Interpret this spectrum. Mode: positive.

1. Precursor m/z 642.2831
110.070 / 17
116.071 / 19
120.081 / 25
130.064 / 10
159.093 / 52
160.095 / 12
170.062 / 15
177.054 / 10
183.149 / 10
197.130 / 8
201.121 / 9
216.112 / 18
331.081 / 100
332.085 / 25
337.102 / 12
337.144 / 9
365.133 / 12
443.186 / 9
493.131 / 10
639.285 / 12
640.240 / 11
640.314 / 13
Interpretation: By mass alone: 120.081 C8H10N+, 116.071 C5H10NO2+. Possible markers: 120.081 (phenylalanine immonium). No formula scored well. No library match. RT = 4.1 min

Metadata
Source given for the study: food fermentation metagenome
MS platform: maXis
Preparation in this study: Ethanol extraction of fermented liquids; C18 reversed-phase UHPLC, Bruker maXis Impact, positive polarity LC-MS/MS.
Extract: ethanol
Method: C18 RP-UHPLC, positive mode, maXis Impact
Title: GFOP - Food - Plate3 fermentedLQ
